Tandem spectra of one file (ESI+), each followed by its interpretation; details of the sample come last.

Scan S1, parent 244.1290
70.0655,100% = C4H8N+ loss of C6H10N2O4 | 72.0811,6% = C4H10N+ loss of C6H8N2O4 | 86.0966,12% = C5H12N+ loss of C5H6N2O4 | 127.0868,5% = C6H11N2O+ loss of C4H7NO3 | 132.1020,2% | 146.1178,3% | 147.0765,3% | 155.0817,11% = C7H11N2O2+ loss of C3H7NO2 | 244.1294,10% = C10H18N3O4+ (precursor)
Assignment: Tentatively Pro-Gly-Ala, CC(NC(=O)CNC(=O)C1CCCN1)C(=O)O or a related isomer (C10H17N3O4, [M+H]+). (p = 0.51). RT 2.6 min.
Possible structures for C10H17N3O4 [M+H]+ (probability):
  Pro-Gly-Ala, CC(NC(=O)CNC(=O)C1CCCN1)C(=O)O 28%
  none of these 72%

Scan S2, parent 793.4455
70.0655,97% = C4H8N+ | 72.0811,36% = C4H10N+ | 74.0604,7% = C3H8NO+ | 84.0445,12% = C4H6NO+ | 84.0809,68% = C5H10N+ | 86.0965,64% = C5H12N+ | 87.0555,6% = C3H7N2O+ | 101.0707,13% = C4H9N2O+ | 110.0713,13% = C5H8N3+ | 120.0807,27% = C8H10N+ | 125.0711,24% = C6H9N2O+ | 129.0658,11% = C5H9N2O2+ | 129.1023,100% | 130.0499,5% = C5H8NO3+ | 136.0758,21% = C8H10NO+ | 147.0762,10% = C5H11N2O3+ | 159.0919,14% = C10H11N2+ | 171.1132,5% = C8H15N2O2+ | 173.1289,38% = C8H17N2O2+ | 201.1239,16% = C9H17N2O3+ | 209.0924,13% = C10H13N2O3+ | 226.1190,30% = C10H16N3O3+ | 230.1144,7% | 244.1295,26% = C10H18N3O4+ | 248.1240,12% = C9H18N3O5+ | 256.1442,21% = C15H18N3O+ | 263.1396,5% = C14H19N2O3+ | 284.1393,26% = C16H18N3O2+ | 316.1498,6% = C13H22N3O6+ | 330.2023,11% = C15H28N3O5+ | 385.1880,7% | 444.2465,5% | 504.2855,5% | 531.2559,20% | 591.3160,6% | 793.4416,5% = C37H61N8O11+ (precursor)
Assignment: Ion C37H61N8O11+, likely [M+H]+ of C37H60N8O11; structure open. This scan alone may not settle the call. (p = 0.88). RT 3.0 min.

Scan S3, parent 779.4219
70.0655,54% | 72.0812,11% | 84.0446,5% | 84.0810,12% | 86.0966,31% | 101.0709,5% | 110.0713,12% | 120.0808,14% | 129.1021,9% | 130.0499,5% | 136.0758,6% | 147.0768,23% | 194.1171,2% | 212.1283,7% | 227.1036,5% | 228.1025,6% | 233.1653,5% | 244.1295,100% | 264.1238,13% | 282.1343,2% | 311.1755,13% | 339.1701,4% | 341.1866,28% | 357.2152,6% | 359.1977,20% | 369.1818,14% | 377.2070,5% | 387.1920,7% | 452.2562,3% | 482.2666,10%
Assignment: Low-mass fragments fit 147.0768 C5H11N2O3+, 136.0758 C8H10NO+, 130.0499 C5H8NO3+, 120.0808 C8H10N+, 110.0713 C5H8N3+, 101.0709 C4H9N2O+, 86.0966 C5H12N+, 84.0810 C5H10N+, 84.0446 C4H6NO+, 72.0812 C4H10N+, 70.0655 C4H8N+. RT 3.1 min.

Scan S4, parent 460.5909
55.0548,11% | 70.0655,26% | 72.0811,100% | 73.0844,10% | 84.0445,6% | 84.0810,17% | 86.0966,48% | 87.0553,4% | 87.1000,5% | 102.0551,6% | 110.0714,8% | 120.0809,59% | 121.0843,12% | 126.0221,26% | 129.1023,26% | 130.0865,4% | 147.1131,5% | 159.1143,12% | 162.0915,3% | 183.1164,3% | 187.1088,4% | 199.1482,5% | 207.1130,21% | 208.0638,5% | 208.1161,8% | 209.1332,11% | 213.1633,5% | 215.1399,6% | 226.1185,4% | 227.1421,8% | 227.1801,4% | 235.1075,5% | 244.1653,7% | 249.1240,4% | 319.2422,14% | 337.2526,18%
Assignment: Low-mass fragments fit 120.0809 C8H10N+, 110.0714 C5H8N3+, 102.0551 C4H8NO2+, 86.0966 C5H12N+, 84.0810 C5H10N+, 84.0445 C4H6NO+, 72.0811 C4H10N+, 70.0655 C4H8N+, 55.0548 C4H7+. RT 3.4 min.

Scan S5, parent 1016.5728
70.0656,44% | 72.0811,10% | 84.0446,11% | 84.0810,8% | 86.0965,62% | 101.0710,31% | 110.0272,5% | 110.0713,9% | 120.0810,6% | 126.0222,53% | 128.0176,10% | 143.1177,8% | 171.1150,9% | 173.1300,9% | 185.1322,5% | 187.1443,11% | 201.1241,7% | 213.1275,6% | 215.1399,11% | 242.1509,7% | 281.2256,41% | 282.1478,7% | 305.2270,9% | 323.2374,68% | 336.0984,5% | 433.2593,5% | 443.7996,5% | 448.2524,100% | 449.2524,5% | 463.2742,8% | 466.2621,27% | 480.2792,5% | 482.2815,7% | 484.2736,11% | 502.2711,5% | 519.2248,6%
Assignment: Low-mass fragments fit 120.0810 C8H10N+, 110.0713 C5H8N3+, 101.0710 C4H9N2O+, 86.0965 C5H12N+, 84.0810 C5H10N+, 84.0446 C4H6NO+, 72.0811 C4H10N+, 70.0656 C4H8N+. RT 3.7 min.

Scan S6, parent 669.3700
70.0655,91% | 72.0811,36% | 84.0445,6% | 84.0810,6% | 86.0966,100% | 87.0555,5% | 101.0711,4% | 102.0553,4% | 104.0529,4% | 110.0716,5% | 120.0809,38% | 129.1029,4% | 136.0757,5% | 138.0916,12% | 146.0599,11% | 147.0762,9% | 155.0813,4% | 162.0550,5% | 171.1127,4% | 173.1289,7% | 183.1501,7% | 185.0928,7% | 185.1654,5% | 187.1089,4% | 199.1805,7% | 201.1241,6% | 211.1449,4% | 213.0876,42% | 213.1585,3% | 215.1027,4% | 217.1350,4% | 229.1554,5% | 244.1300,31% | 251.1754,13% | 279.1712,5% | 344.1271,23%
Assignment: Low-mass fragments fit 173.1289 C8H17N2O2+, 147.0762 C5H11N2O3+, 138.0916 C8H12NO+, 120.0809 C8H10N+, 110.0716 C5H8N3+, 86.0966 C5H12N+, 84.0810 C5H10N+, 84.0445 C4H6NO+, 72.0811 C4H10N+, 70.0655 C4H8N+. Ranked ion formulas (unconfirmed): C32H53N4O11+, score 0.09. RT 3.8 min.

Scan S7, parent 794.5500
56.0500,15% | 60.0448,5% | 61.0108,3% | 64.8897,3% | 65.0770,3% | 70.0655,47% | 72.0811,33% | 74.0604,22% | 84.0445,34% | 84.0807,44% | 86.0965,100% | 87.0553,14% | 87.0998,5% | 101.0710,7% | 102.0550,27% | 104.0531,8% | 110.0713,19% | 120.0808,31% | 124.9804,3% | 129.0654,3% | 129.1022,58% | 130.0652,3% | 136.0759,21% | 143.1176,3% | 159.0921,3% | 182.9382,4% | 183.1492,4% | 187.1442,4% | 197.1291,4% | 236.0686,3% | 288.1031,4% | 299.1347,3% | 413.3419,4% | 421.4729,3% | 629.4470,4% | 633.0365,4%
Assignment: Low-mass fragments fit 136.0759 C8H10NO+, 120.0808 C8H10N+, 110.0713 C5H8N3+, 102.0550 C4H8NO2+, 101.0710 C4H9N2O+, 87.0553 C3H7N2O+, 86.0965 C5H12N+, 84.0807 C5H10N+, 84.0445 C4H6NO+, 74.0604 C3H8NO+, 72.0811 C4H10N+, 70.0655 C4H8N+, 56.0500 C3H6N+. RT 4.3 min.

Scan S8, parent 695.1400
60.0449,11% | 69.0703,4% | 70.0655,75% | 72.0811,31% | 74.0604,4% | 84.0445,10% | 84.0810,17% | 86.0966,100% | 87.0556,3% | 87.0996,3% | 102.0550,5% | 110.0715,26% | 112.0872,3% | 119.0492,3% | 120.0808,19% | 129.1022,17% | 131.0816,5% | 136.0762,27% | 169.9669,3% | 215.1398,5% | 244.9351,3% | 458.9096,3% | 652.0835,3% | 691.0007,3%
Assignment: Low-mass fragments fit 136.0762 C8H10NO+, 120.0808 C8H10N+, 110.0715 C5H8N3+, 102.0550 C4H8NO2+, 86.0966 C5H12N+, 84.0810 C5H10N+, 84.0445 C4H6NO+, 72.0811 C4H10N+, 70.0655 C4H8N+, 60.0449 C2H6NO+. RT 4.4 min.

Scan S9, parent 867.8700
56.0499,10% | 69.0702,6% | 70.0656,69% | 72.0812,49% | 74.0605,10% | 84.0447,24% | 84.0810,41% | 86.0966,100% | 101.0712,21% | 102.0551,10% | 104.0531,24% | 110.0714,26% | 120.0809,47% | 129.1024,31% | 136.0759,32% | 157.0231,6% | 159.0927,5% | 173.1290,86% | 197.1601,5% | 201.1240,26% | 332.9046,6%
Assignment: Low-mass fragments fit 173.1290 C8H17N2O2+, 136.0759 C8H10NO+, 120.0809 C8H10N+, 110.0714 C5H8N3+, 102.0551 C4H8NO2+, 101.0712 C4H9N2O+, 86.0966 C5H12N+, 84.0810 C5H10N+, 84.0447 C4H6NO+, 74.0605 C3H8NO+, 72.0812 C4H10N+, 70.0656 C4H8N+, 69.0702 C5H9+, 56.0499 C3H6N+. RT 4.4 min.

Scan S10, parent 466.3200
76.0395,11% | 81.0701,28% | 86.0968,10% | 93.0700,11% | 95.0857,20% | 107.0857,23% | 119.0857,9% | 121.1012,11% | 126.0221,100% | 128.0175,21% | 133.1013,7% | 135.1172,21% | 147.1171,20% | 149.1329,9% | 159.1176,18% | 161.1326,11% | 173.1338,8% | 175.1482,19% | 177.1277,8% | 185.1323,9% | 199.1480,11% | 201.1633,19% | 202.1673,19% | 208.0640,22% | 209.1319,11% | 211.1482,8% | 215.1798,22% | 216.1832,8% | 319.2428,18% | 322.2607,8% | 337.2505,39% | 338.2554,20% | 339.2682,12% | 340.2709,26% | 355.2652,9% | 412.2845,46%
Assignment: Low-mass fragments fit 161.1326 C12H17+, 159.1176 C12H15+, 149.1329 C11H17+, 147.1171 C11H15+, 135.1172 C10H15+, 133.1013 C10H13+, 121.1012 C9H13+, 119.0857 C9H11+, 107.0857 C8H11+, 95.0857 C7H11+, 93.0700 C7H9+, 86.0968 C5H12N+, 81.0701 C6H9+, 76.0395 C2H6NO2+. RT 4.4 min.

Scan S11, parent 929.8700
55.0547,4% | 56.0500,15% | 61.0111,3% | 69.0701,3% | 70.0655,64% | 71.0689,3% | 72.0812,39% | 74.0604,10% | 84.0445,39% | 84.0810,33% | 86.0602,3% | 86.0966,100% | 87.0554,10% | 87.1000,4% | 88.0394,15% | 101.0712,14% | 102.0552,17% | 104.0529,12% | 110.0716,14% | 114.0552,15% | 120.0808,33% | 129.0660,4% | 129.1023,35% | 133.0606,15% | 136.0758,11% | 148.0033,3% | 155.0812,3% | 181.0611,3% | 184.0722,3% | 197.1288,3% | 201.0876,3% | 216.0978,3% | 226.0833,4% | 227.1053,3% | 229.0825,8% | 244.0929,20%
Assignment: Low-mass fragments fit 136.0758 C8H10NO+, 120.0808 C8H10N+, 114.0552 C5H8NO2+, 102.0552 C4H8NO2+, 101.0712 C4H9N2O+, 88.0394 C3H6NO2+, 87.0554 C3H7N2O+, 86.0966 C5H12N+, 84.0810 C5H10N+, 84.0445 C4H6NO+, 74.0604 C3H8NO+, 72.0812 C4H10N+, 70.0655 C4H8N+, 56.0500 C3H6N+. RT 4.8 min.

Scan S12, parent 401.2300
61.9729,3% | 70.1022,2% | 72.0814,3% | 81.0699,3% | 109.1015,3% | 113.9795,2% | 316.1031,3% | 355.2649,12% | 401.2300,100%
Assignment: Low-mass fragments fit 109.1015 C8H13+, 81.0699 C6H9+, 72.0814 C4H10N+. RT 4.8 min.

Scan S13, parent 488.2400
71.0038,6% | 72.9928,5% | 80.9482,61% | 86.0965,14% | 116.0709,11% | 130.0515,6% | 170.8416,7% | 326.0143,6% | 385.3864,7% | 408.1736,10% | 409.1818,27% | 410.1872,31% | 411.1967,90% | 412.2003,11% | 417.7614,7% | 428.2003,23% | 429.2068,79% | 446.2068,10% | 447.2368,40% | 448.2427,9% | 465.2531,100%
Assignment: Low-mass fragments fit 116.0709 C5H10NO2+, 86.0965 C5H12N+, 72.9928 C2HO3+. RT 5.0 min.

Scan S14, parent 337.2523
67.0548,2% | 81.0703,7% = C6H9+ | 85.0653,5% = C5H9O+ | 95.0860,6% = C7H11+ | 107.0859,3% | 109.1018,4% = C8H13+ | 123.0808,2% | 133.1017,2% | 143.0862,2% | 155.0863,2% | 157.1021,4% = C12H13+ loss of C12H20O | 159.1175,6% = C12H15+ loss of C12H18O | 169.1020,2% | 171.1174,4% = C13H15+ loss of C11H18O | 173.1331,4% = C13H17+ loss of C11H16O | 183.1170,8% = C14H15+ loss of C10H18O | 185.1334,5% = C14H17+ loss of C10H16O | 199.1495,6% | 209.1328,100% = C16H17+ loss of C8H16O | 210.1375,7% | 211.1493,8% = C16H19+ loss of C8H14O | 213.1651,2% | 223.1497,7% | 225.1660,6% | 227.1436,45% = C16H19O+ loss of C8H14 | 237.1641,8% = C18H21+ loss of C6H12O | 239.1817,2% | 241.1606,5% | 265.1976,2% | 293.2275,6% = C22H29+ loss of C2H4O | 319.2425,60% = C24H31+ loss of H2O | 320.2483,7% | 337.2546,71% = C24H33O+ (precursor)
Assignment: Ion formula probably C24H33O+. (p = 0.84). RT 5.1 min.

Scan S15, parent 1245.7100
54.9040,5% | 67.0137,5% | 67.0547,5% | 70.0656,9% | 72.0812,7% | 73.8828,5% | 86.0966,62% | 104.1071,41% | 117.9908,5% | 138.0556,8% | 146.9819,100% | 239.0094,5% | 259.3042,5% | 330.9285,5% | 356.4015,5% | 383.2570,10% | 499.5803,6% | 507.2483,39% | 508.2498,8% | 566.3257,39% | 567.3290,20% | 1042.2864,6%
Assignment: Low-mass fragments fit 138.0556 C7H8NO2+, 104.1071 C5H14NO+, 86.0966 C5H12N+, 72.0812 C4H10N+, 70.0656 C4H8N+. RT 5.9 min.

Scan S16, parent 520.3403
60.0812,6% = C3H10N+ | 86.0966,19% = C5H12N+ | 104.1070,84% = C5H14NO+ | 105.1104,3% | 125.0001,6% = C2H6O4P+ | 146.9814,2% | 184.0735,100% = C5H15NO4P+ | 460.2520,3% | 502.3304,4% = C26H49NO6P+ loss of H2O | 520.3402,10% = C26H51NO7P+ (precursor)
Assignment: Ion C26H51NO7P+, likely [M+H]+ of C26H50NO7P; structure open. (p = 0.95). RT 7.2 min.

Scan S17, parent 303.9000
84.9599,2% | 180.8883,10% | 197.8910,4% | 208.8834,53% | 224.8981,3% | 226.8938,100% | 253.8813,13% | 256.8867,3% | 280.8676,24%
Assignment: Reads as inorganic or metal-containing ion. (p = 0.80). RT 12.1 min.

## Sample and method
Source: Mus musculus
MS platform: Q Exactive
Method: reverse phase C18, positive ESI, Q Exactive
Material: jejunum
Extract: methanol-water (1:1)
Title: ABX 3D Mouse Plates 1-16
